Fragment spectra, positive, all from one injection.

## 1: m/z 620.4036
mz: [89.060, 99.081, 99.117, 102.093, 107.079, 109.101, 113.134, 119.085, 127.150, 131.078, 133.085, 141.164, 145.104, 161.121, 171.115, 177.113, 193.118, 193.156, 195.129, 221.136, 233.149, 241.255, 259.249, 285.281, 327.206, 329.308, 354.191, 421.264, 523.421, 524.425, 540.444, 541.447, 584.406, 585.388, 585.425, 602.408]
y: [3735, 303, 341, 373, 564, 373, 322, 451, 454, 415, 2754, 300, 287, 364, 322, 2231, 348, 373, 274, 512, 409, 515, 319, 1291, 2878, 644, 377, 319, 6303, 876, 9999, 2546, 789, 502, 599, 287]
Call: Mass differences fit SO3 to 540.444. Low-mass fragments fit 89.060 C4H9O2+. Possible markers: 89.060 (polyethylene glycol unit). RT = 7.9 min

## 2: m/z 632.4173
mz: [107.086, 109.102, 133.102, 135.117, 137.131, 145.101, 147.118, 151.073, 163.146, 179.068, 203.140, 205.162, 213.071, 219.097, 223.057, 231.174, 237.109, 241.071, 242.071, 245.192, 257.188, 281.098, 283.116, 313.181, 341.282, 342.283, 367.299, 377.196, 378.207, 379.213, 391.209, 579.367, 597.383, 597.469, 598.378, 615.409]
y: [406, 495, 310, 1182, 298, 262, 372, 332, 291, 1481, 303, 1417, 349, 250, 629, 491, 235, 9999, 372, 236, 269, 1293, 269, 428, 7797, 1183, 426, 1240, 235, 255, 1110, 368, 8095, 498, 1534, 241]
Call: Best ion formula, uncertain: C36H58NO8+. Estimated probability 0.77. RT = 7.9 min.
Peak assignments: 107.086 = C8H11+; 109.102 = C8H13+; 231.174 = C16H23O+; 241.071 = C11H13O6+; 313.181 = C20H25O3+; 341.282 = C24H37O+; 367.299 = C26H39O+; 377.196 = C21H29O6+

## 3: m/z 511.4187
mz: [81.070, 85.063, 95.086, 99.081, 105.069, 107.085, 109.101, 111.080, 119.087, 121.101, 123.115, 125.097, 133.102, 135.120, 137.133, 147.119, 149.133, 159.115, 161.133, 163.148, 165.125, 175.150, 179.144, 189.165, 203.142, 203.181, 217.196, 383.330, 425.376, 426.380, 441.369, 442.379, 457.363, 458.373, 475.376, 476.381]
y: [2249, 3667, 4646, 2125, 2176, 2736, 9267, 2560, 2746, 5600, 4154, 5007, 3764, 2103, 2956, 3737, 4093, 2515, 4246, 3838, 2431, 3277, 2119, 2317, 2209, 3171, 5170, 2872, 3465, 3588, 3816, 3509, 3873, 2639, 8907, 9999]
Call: Best ion formula, uncertain: C30H56NO5+. What was isolated is the M+1 isotope of that ion. Estimated probability 0.77. RT = 8.0 min

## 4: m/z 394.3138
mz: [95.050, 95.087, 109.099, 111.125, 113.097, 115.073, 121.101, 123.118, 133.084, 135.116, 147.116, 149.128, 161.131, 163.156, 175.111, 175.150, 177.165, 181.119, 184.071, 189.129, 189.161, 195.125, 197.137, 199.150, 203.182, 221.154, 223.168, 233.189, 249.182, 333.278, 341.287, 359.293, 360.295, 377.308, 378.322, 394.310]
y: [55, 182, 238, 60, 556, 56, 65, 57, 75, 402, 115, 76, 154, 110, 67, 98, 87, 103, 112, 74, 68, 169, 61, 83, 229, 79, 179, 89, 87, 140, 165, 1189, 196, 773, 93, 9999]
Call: Not annotated. RT = 8.1 min

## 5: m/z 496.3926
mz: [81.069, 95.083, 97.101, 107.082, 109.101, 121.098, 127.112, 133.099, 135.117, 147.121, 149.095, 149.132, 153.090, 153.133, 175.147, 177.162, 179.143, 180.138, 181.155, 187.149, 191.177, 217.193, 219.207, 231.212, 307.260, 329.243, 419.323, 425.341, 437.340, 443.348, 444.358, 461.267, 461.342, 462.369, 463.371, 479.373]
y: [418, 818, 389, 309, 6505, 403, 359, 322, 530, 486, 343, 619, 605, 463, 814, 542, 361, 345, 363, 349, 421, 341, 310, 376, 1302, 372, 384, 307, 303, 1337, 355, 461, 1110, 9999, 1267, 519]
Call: Low-mass fragments fit 109.101 C8H13+. RT = 8.1 min

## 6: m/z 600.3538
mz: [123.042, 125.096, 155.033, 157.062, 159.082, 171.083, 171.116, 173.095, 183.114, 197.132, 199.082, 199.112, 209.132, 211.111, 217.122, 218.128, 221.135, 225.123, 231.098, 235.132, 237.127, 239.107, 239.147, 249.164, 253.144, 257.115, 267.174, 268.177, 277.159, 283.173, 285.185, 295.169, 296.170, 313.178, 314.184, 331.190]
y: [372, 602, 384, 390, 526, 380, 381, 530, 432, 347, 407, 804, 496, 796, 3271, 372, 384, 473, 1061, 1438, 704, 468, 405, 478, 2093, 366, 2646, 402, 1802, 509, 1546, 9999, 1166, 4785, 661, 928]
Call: C34H50NO8+; most likely C34H46O8 as [M+NH4]+. No structure assigned. Class: Prenol lipids. Estimated probability 0.74. RT = 8.2 min.
Peak assignments: 125.096 = C8H13O+; 173.095 = C12H13O+; 199.082 = C6H15O7+; 199.112 = C14H15O+; 209.132 = C16H17+; 211.111 = C15H15O+; 217.122 = C14H17O2+; 235.132 = C14H19O3+; 237.127 = C17H17O+; 239.107 = C16H15O2+; 249.164 = C19H21+; 253.144 = C14H21O4+; 267.174 = C19H23O+; 277.159 = C20H21O+; 285.185 = C19H25O2+; 295.169 = C20H23O2+; 313.178 = C20H25O3+; 331.190 = C20H27O4+

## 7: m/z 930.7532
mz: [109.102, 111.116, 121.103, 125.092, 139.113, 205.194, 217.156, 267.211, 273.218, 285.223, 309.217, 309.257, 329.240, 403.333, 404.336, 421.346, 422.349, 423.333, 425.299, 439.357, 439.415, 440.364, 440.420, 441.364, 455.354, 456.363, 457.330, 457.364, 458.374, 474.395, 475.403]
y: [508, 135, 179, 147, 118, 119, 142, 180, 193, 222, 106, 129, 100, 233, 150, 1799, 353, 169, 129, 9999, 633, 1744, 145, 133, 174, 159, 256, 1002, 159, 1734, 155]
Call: Best ion formula, uncertain: C60H100NO6+. This ion alone may not settle the call. Estimated probability 0.80. RT = 8.3 min.
Peak assignments: 109.102 = C8H13+; 421.346 = C30H45O+; 439.357 = C30H47O2+; 439.415 = C28H55O3+; 440.364 = C30H48O2+•; 474.395 = C30H52NO3+

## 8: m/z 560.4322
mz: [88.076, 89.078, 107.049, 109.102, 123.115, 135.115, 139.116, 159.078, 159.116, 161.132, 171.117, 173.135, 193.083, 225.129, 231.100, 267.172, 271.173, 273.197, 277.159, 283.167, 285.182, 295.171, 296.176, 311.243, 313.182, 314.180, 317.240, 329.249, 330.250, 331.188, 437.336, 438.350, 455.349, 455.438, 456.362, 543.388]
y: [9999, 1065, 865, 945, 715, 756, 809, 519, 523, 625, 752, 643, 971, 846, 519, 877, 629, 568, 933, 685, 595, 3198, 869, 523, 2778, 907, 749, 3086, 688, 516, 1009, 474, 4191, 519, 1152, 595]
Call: Best ion formula, uncertain: C34H58NO5+. Estimated probability 0.80. RT = 8.6 min.
Peak assignments: 88.076 = C4H10NO+; 107.049 = C7H7O+; 109.102 = C8H13+; 159.116 = C12H15+; 171.117 = C13H15+; 277.159 = C20H21O+; 455.349 = C30H47O3+; 456.362 = C33H46N+

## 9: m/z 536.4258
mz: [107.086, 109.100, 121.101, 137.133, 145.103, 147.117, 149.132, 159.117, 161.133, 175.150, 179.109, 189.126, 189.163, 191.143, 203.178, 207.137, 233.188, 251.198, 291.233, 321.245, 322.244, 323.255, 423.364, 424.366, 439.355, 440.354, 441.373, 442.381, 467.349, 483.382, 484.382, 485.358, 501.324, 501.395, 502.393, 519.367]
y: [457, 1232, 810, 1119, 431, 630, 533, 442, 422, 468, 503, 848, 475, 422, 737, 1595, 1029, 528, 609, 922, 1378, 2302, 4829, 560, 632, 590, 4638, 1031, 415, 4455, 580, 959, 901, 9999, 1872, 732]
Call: Not annotated. RT = 8.7 min

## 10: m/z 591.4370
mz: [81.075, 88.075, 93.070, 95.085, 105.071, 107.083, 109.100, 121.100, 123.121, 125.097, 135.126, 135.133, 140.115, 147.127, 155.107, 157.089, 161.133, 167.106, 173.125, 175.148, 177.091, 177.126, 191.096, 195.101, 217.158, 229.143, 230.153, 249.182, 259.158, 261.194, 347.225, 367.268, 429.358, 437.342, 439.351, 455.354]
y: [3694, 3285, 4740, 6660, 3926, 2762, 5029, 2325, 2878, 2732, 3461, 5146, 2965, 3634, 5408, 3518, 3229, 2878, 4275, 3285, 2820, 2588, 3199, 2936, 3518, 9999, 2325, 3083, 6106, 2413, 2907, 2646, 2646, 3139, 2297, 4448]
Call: Best ion formula, uncertain: C34H59N2O6+. This ion alone may not settle the call. Estimated probability 0.60. RT = 8.7 min.
Peak assignments: 88.075 = C4H10NO+; 93.070 = C7H9+; 95.085 = C7H11+; 125.097 = C8H13O+; 155.107 = C9H15O2+; 157.089 = C11H11N+•; 167.106 = C10H15O2+; 177.091 = C11H13O2+; 195.101 = C11H15O3+; 217.158 = C15H21O+; 229.143 = C12H21O4+; 249.182 = C11H25N2O4+; 429.358 = C25H49O5+; 439.351 = C25H47N2O4+; 455.354 = C30H47O3+

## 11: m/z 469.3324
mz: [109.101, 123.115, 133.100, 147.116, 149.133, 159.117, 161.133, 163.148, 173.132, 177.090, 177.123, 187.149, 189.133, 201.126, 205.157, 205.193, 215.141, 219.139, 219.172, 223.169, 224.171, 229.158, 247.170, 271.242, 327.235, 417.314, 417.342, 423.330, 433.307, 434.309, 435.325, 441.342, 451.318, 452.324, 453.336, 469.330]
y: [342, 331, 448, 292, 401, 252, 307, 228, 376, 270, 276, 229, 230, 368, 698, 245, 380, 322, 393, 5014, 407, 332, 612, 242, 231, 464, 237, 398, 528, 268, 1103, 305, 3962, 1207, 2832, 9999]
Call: Ion formula C30H45O4+; adduct and structure open. RT = 8.9 min

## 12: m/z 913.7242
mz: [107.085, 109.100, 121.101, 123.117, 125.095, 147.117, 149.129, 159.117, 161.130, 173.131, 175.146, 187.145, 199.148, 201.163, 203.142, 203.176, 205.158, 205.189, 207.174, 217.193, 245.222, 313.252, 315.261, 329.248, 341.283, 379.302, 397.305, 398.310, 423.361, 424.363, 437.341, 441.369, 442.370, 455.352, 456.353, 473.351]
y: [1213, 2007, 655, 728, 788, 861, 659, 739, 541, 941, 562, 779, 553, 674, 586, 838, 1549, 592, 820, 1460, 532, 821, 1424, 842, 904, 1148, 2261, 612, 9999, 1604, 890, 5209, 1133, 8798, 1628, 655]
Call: Low-mass fragments fit 159.117 C12H15+, 109.100 C8H13+, 107.085 C8H11+. RT = 9.0 min

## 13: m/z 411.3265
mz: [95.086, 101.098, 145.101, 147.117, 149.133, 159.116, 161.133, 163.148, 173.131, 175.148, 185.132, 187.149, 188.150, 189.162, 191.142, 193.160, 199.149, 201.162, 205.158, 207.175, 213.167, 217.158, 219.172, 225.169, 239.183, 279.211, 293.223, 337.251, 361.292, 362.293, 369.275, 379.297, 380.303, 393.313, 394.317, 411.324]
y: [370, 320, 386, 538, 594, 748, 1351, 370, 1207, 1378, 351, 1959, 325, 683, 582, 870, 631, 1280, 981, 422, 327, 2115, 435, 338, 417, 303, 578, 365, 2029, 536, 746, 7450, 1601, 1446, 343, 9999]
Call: Best ion formula, uncertain: C28H43O2+. RT = 9.1 min

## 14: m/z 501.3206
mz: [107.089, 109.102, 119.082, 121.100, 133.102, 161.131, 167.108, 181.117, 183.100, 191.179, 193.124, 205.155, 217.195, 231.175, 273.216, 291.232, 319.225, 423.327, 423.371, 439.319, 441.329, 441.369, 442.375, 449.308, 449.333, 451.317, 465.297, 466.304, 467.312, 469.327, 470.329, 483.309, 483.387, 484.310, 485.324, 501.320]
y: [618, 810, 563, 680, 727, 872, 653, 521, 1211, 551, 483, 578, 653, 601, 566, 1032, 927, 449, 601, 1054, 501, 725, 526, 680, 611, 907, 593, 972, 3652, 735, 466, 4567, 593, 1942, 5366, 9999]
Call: Best ion formula, uncertain: C30H45O6+. RT = 9.2 min

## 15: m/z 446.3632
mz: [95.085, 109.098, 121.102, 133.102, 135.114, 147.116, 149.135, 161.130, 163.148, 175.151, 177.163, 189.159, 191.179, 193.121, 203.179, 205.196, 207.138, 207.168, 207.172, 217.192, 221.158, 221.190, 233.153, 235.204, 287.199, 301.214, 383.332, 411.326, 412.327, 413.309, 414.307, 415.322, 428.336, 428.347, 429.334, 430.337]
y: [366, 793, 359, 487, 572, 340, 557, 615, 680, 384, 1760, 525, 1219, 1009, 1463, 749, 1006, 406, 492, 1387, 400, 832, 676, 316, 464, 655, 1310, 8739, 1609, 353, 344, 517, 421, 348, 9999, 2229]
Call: Ion formula C28H48NO3+; adduct and structure open. This ion alone may not settle the call. RT = 9.3 min

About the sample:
Source given for the study: eudicotyledons
Acquired on: Maxis II q-TOF
Preparation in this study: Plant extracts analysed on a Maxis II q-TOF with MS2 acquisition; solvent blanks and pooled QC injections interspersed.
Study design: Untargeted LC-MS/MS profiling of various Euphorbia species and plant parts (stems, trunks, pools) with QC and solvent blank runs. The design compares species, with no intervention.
Title: Various plant parts
MassIVE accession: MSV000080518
